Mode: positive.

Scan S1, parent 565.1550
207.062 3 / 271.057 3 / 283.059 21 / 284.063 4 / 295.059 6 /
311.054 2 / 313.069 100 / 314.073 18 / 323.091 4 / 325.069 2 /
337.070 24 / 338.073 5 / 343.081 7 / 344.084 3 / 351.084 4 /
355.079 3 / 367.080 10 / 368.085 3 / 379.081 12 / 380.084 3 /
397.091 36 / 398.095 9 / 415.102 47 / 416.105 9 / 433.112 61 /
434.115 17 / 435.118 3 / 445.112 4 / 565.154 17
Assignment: [M+H]+ of C26H28O14; a weak lead is O=c1cc(-c2ccc(O)cc2)oc2c(C3OC(CO)C(O)C(O)C3OC3OC(CO)C(O)C3O)c(O)cc(O)c12 or something close to it. Class: Flavonoids. It comes off at 3.7 min.
Possible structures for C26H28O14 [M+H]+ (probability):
Isovitexin 2''-O-arabinoside, O=c1cc(-c2ccc(O)cc2)oc2cc(O)c(C3OC(CO)C(O)C(O)C3OC3OCC(O)C(O)C3O)c(O)c12, p=10%
O=c1cc(-c2ccc(O)cc2)oc2c(C3OC(CO)C(O)C(O)C3OC3OCC(O)C(O)C3O)c(O)cc(O)c12, p=6%
O=c1cc(-c2ccc(O)cc2)oc2c(C3OC(CO)C(O)C(O)C3OC3OC(CO)C(O)C3O)c(O)cc(O)c12, p=4%
other, p=80%
Peak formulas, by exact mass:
283.059 C16H11O5+
295.059 C17H11O5+
313.069 C17H13O6+
323.091 C19H15O5+
337.070 C19H13O6+
343.081 C18H15O7+
351.084 C20H15O6+
367.080 C20H15O7+ loss of C6H14O7
397.091 C21H17O8+ loss of C5H12O6
415.102 C21H19O9+ loss of C5H10O5
433.112 C21H21O10+ loss of C5H8O4
445.112 C22H21O10+ loss of C4H8O4
565.154 C26H29O14+ (precursor)

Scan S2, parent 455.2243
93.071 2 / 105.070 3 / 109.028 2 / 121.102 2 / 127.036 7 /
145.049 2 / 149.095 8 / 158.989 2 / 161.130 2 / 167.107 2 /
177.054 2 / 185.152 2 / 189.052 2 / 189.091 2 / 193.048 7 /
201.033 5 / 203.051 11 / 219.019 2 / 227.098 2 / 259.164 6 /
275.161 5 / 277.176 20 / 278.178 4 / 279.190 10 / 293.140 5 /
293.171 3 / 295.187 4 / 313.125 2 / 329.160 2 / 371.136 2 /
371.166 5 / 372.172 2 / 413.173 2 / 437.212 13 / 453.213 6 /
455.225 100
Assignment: C21H36NaO9+; most likely C21H36O9 as [M+Na]+. No structure assigned. It comes off at 3.9 min.
Peak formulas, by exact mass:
93.071 C7H9+
105.070 C8H9+
109.028 C6H5O2+
127.036 C4H8NaO3+
145.049 C6H9O4+
149.095 C10H13O+
158.989 C3H4NaO6+
177.054 C10H9O3+
185.152 C11H21O2+
189.091 C12H13O2+
193.048 C10H9O4+
203.051 C6H12NaO6+
259.164 C15H24NaO2+ loss of C6H12O7
275.161 C15H24NaO3+ loss of C6H12O6
279.190 C15H28NaO3+ loss of C6H8O6
293.171 C15H26NaO4+ loss of C6H10O5
329.160 C16H25O7+ loss of C5H11NaO2
413.173 C18H30NaO9+ loss of C3H6
437.212 C21H34NaO8+ loss of H2O
455.225 C21H36NaO9+ (precursor)

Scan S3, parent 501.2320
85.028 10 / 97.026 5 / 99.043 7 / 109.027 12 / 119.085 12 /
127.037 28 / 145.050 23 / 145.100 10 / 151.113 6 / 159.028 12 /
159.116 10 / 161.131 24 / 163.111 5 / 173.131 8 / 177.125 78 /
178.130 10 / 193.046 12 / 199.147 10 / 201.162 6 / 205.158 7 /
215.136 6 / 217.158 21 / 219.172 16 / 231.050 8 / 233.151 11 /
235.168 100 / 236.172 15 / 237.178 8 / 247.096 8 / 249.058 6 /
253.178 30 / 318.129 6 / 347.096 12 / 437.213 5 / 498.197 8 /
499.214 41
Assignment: C24H37O11+; most likely C24H36O11 as [M+H]+. No structure assigned. It comes off at 3.9 min.
Peak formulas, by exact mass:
85.028 C4H5O2+
99.043 C5H7O2+
109.027 C6H5O2+
119.085 C9H11+
127.037 C6H7O3+
145.100 C11H13+
159.028 C6H7O5+
159.116 C12H15+
161.131 C12H17+
163.111 C11H15O+
173.131 C13H17+
177.125 C12H17O+
199.147 C15H19+
201.162 C15H21+
205.158 C14H21O+
217.158 C15H21O+
219.172 C15H23O+
231.050 C9H11O7+
233.151 C15H21O2+
235.168 C15H23O2+
247.096 C14H15O4+
249.058 C9H13O8+
253.178 C15H25O3+
347.096 C14H19O10+ loss of C10H18O
437.213 C23H33O8+ loss of CH2O2 + H2O

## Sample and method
Source given for the study: food metagenome
Acquired on: maXis
This injection: material: Orange_raw; method: C18 reverse phase UHPLC, ESI positive, Bruker maXis impact HD; setting: solid material, frozen; extract: ethanol-water (19:1); food category: food_source_plant
Project: GFOP - Food - Beverage - Data set 1
